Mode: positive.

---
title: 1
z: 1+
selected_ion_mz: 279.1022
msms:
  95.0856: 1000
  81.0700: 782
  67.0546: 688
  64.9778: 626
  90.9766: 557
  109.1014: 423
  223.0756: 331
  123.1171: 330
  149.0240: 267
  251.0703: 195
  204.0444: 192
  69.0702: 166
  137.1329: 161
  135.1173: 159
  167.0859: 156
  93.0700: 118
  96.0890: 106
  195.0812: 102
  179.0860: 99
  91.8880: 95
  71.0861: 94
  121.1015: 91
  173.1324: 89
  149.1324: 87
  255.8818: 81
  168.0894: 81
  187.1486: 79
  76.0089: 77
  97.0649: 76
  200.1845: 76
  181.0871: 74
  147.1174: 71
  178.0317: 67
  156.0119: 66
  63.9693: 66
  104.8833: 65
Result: Precursor loses C2H4 to 251.0703. Small ions: 95.0856 C7H11+, 81.0700 C6H9+, 67.0546 C5H7+. Tentative formulas, best first: C18H15O3+ 0.48. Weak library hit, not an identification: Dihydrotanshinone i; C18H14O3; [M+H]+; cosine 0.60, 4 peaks. Eluted at 5.4 min.

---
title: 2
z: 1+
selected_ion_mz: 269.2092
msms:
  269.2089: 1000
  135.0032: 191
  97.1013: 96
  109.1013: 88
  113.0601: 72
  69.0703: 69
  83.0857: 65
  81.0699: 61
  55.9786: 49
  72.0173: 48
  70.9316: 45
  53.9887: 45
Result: Best ion formula, uncertain: C14H30NaO3+. Another ion of the same compound would help confirm this. Eluted at 5.4 min.

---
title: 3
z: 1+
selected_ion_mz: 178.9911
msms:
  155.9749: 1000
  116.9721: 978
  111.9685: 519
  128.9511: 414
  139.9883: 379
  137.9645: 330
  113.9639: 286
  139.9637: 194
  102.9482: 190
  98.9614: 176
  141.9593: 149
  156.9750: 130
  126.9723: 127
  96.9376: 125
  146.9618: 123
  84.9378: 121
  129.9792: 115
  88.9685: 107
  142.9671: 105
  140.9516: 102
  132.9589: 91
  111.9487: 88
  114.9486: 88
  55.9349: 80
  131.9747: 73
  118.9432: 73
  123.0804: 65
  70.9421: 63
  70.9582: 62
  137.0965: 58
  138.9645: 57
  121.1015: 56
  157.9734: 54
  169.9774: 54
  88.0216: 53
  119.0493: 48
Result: Likely inorganic or metal-containing ion. Eluted at 5.4 min.

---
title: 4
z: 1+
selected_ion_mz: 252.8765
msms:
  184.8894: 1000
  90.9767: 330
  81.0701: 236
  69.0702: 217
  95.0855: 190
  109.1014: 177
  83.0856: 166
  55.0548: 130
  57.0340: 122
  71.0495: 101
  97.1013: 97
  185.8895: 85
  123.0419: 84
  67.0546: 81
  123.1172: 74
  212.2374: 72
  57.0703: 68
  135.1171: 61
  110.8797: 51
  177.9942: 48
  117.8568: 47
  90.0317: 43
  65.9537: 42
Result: Likely inorganic or metal-containing ion. Eluted at 5.4 min.

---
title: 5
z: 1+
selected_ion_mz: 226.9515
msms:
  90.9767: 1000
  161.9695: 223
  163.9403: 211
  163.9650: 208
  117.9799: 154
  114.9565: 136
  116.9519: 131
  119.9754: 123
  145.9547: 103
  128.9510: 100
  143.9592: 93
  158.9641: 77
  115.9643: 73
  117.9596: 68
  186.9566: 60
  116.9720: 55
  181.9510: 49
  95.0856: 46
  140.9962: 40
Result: Likely inorganic or metal-containing ion. Eluted at 5.4 min.

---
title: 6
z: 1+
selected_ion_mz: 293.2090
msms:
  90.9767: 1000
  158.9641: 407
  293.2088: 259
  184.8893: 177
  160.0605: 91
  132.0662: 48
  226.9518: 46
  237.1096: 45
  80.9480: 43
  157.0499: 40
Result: Composition C16H30NaO3+; not identified further. Another ion of the same compound would help confirm this. Much of the strong signal is not assigned to this ion. Eluted at 5.4 min.

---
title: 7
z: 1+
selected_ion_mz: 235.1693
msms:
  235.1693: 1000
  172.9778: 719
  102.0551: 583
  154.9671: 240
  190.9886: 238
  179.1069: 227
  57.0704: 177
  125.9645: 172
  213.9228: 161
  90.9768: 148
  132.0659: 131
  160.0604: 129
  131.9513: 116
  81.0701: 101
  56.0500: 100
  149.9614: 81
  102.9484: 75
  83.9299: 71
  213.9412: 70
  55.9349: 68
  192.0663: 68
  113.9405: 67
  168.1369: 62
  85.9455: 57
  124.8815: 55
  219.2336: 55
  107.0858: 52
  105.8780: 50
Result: Precursor loses C4H8 to 179.1069. Composition C15H23O2+; not identified further. This scan alone may not settle the call. Much of the strong signal is not assigned to this ion. Eluted at 5.4 min.

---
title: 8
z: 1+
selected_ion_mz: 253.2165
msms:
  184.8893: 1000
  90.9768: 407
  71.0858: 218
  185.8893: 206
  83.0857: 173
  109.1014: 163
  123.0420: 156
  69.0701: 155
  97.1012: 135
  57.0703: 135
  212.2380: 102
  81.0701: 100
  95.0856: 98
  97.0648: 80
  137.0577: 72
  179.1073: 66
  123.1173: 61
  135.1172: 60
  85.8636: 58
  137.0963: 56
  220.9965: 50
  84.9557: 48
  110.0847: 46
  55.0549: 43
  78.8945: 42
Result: Composition C16H29O2+; not identified further. This scan alone may not settle the call. Much of the strong signal is not assigned to this ion. Eluted at 5.4 min.

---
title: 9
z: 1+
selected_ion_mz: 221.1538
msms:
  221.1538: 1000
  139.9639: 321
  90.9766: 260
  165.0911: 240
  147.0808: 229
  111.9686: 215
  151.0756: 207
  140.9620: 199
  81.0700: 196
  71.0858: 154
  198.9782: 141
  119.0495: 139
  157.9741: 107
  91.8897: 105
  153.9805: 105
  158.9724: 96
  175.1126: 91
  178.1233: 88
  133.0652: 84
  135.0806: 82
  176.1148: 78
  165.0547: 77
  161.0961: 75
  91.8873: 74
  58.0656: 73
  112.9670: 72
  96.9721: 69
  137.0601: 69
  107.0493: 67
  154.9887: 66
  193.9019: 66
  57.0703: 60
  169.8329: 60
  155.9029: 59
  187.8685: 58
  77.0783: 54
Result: Precursor loses C2H6O to 175.1126, C4H8 to 165.0911. Ion C14H21O2+, likely [M+H]+ of C14H20O2; structure open. Eluted at 5.5 min.

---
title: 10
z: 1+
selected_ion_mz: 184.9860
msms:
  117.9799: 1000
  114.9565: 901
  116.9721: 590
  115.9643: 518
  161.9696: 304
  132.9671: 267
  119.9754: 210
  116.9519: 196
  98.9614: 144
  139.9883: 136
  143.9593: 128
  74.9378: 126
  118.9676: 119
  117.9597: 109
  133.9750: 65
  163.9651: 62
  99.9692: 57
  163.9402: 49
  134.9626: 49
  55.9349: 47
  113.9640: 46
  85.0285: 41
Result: Likely inorganic or metal-containing ion. Eluted at 5.5 min.

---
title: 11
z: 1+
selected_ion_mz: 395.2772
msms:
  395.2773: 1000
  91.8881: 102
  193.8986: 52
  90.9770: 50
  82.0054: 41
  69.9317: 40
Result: Best ion formula, uncertain: C21H40NaO5+. Another ion of the same compound would help confirm this. Eluted at 5.5 min.

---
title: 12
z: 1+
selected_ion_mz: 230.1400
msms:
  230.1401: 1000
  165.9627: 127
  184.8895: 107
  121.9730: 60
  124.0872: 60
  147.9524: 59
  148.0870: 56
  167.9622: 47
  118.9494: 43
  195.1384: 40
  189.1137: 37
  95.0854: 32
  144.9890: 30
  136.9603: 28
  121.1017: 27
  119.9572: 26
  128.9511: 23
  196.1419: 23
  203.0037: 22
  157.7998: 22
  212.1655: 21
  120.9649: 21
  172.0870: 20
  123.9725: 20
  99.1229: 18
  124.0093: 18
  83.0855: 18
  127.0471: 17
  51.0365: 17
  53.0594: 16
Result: Best ion formula, uncertain: C12H16N5+. This scan alone may not settle the call. Eluted at 5.5 min.

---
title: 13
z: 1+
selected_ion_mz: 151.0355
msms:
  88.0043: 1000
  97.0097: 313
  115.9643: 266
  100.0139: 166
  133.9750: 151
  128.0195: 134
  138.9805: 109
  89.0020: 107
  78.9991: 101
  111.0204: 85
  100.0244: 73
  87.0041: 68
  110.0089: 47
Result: Likely magnesium adduct ion: MgC5H7N2O2+. This scan alone may not settle the call. Eluted at 5.6 min.

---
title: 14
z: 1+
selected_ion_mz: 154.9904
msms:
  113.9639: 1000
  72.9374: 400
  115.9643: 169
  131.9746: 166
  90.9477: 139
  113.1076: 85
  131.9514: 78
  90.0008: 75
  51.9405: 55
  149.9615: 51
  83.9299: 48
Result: Likely inorganic or metal-containing ion. Eluted at 5.6 min.

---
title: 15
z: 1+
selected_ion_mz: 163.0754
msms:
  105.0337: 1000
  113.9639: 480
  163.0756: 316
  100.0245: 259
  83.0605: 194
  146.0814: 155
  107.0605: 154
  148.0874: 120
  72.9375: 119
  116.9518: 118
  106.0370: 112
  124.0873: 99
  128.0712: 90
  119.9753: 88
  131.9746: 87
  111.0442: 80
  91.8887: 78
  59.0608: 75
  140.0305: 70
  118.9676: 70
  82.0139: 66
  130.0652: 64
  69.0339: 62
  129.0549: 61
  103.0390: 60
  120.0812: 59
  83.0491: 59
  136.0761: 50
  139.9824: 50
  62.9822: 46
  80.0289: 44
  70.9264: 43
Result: Composition C10H11O2+; not identified further. May be an in-source fragment. Much of the strong signal is not assigned to this ion. Eluted at 5.6 min.

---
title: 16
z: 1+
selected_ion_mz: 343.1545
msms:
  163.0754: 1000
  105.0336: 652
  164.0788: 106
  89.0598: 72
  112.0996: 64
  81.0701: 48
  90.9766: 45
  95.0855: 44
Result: [M+H]+ of C20H22O5; best candidate, uncertain: Di(propylene glycol) dibenzoate, CC(COCC(C)OC(=O)c1ccccc1)OC(=O)c1ccccc1. Class: Benzene and substituted derivatives. Eluted at 5.6 min.
Ranked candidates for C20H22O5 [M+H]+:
Di(propylene glycol) dibenzoate, CC(COCC(C)OC(=O)c1ccccc1)OC(=O)c1ccccc1: 0.59
2-(2-benzoyloxypropoxy)propyl benzoate, CC(COC(=O)c1ccccc1)OCC(C)OC(=O)c1ccccc1: 0.11
3-(3-benzoyloxypropoxy)propyl benzoate, O=C(OCCCOCCCOC(=O)c1ccccc1)c1ccccc1: 0.10
2-(1-benzoyloxypropan-2-yloxy)propyl benzoate, CC(COC(=O)c1ccccc1)OC(C)COC(=O)c1ccccc1: 0.09
none of these: 0.11

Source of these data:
Organism or sample type: Homo sapiens
Instrument: Q Exactive
Study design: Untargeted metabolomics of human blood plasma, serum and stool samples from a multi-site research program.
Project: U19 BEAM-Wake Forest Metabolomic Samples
Tags: Serum, Plasma, Fecal
